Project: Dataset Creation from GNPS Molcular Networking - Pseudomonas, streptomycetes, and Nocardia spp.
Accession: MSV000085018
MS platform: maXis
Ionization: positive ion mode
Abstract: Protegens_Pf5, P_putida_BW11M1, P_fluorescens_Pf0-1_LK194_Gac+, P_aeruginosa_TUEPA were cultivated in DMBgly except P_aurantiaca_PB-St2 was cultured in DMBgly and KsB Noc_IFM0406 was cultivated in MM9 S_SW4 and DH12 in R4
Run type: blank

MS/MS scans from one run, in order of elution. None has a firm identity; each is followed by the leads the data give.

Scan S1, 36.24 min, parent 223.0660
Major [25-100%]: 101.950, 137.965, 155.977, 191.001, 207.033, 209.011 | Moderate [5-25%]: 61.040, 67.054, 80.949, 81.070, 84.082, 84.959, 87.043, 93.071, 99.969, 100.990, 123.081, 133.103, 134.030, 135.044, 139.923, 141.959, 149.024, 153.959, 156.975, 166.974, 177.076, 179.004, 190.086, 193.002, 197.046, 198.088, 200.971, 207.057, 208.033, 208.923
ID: Low-mass fragments fit 93.071 C7H9+, 84.082 C5H10N+.

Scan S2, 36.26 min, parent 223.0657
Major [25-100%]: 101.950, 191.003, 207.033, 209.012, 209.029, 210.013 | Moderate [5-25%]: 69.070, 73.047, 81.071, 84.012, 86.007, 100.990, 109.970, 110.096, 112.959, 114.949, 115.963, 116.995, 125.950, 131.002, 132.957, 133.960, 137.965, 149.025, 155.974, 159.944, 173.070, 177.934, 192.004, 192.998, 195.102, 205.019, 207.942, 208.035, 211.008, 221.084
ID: Low-mass fragments fit 81.071 C6H9+, 69.070 C5H9+.

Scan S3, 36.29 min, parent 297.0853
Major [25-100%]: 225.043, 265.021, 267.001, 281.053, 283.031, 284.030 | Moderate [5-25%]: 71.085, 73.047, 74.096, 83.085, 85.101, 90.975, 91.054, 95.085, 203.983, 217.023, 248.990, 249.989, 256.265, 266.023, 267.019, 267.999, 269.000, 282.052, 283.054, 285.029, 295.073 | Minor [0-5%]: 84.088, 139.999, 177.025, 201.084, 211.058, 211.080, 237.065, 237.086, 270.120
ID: Low-mass fragments fit 95.085 C7H11+, 91.054 C7H7+, 85.101 C6H13+, 83.085 C6H11+, 74.096 C4H12N+.

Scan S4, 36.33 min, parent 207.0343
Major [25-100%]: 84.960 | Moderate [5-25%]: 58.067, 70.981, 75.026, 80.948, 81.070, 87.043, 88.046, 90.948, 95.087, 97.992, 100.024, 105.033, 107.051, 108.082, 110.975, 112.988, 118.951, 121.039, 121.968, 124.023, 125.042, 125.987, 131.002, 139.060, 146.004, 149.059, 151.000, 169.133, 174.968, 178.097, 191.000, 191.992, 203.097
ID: No annotation.

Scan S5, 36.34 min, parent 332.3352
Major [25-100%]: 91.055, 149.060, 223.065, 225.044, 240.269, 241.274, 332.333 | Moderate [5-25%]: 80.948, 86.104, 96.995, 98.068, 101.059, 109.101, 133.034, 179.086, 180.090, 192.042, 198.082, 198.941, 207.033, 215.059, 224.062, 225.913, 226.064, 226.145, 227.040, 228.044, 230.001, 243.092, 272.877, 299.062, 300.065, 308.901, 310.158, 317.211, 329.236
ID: Low-mass fragments fit 109.101 C8H13+, 91.055 C7H7+.

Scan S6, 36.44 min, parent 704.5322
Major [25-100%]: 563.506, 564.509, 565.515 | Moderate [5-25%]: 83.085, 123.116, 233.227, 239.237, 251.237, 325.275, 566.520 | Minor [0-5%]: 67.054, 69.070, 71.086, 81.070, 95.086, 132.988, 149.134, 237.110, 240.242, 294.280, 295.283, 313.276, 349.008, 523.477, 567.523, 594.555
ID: Low-mass fragments fit 123.116 C9H15+, 83.085 C6H11+.

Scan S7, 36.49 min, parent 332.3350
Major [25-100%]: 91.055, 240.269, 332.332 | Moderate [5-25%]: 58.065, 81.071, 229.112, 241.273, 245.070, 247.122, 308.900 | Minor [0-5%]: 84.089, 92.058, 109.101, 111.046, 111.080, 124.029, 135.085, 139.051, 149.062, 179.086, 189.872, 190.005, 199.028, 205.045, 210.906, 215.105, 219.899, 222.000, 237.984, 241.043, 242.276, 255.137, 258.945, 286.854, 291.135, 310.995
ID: Low-mass fragments fit 91.055 C7H7+, 81.071 C6H9+, 58.065 C3H8N+.

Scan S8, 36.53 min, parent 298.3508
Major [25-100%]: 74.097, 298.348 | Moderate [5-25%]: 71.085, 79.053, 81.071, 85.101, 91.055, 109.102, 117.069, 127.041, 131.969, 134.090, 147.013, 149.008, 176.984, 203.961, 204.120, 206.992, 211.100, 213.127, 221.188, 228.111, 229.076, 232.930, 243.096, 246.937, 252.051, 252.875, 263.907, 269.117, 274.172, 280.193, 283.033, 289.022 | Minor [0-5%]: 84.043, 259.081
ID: Low-mass fragments fit 91.055 C7H7+, 85.101 C6H13+, 81.071 C6H9+, 74.097 C4H12N+, 71.085 C5H11+.

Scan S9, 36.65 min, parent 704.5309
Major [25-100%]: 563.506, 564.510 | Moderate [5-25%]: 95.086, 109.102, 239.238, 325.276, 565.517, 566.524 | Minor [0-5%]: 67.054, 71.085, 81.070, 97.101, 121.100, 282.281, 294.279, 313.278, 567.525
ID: Tentative composition C38H74NO10+. This spectrum alone may not be enough to confirm it.
Peaks:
- 95.086 = C7H11+
- 109.102 = C8H13+
- 239.238 = C16H31O+
- 325.276 = C20H37O3+
- 563.506 = C36H67O4+
- 565.517 = C36H69O4+

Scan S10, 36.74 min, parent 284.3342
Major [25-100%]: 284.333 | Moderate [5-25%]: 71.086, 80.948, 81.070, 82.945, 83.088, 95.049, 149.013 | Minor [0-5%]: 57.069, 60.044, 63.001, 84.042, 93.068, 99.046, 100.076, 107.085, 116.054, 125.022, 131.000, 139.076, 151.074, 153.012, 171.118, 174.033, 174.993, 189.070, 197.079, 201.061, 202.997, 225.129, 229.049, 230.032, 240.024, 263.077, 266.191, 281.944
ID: Low-mass fragments fit 81.070 C6H9+, 71.086 C5H11+, 60.044 C2H6NO+.

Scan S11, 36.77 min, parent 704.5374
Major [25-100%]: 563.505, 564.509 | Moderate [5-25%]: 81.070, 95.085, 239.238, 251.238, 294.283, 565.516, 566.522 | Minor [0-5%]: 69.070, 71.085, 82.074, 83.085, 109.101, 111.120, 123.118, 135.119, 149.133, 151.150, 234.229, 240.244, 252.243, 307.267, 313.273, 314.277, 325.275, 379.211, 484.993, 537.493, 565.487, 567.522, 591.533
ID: Tentative formulas, best first: C42H75NO5P+, score 0.18. Low-mass fragments fit 81.070 C6H9+.

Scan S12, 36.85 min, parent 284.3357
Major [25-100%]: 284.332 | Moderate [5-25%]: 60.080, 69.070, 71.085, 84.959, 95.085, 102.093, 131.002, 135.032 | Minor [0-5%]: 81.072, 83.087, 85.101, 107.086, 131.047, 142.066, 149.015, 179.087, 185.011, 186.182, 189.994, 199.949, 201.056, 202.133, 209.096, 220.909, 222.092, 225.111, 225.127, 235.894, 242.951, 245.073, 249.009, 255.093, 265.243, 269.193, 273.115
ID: Low-mass fragments fit 83.087 C6H11+, 71.085 C5H11+, 69.070 C5H9+, 60.080 C3H10N+.

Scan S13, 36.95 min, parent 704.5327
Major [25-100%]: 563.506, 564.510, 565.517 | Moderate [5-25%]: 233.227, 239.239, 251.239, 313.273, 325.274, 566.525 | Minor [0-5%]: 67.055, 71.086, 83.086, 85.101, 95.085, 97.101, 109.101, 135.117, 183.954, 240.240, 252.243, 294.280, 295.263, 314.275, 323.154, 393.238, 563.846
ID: Tentative formulas, best first: C38H74NO10+, score 0.31.

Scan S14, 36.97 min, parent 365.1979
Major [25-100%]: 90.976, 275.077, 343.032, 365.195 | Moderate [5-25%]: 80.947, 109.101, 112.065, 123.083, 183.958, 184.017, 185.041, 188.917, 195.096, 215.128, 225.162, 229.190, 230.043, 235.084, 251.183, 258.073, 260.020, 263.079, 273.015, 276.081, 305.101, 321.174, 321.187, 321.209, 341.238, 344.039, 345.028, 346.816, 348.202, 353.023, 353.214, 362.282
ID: Neutral losses: CO2 to 321.209. Low-mass fragments fit 109.101 C8H13+.

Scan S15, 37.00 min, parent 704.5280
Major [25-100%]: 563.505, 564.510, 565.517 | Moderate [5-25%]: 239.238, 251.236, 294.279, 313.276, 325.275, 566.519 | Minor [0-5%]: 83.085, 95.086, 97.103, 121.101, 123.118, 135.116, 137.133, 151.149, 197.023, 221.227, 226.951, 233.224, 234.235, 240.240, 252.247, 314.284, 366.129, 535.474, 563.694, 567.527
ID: Tentative formulas, best first: C38H74NO10+, score 0.36.

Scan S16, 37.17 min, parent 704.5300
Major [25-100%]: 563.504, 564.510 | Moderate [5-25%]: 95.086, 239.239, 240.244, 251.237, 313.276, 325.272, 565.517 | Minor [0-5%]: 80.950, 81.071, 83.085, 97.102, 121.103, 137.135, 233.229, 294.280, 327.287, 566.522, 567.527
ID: Tentative composition C38H74NO10+. This spectrum alone may not be enough to confirm it.
Peaks:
- 95.086 = C7H11+
- 239.239 = C16H31O+
- 251.237 = C17H31O+
- 294.280 = C19H36NO+
- 313.276 = C19H37O3+
- 563.504 = C36H67O4+
- 565.517 = C36H69O4+
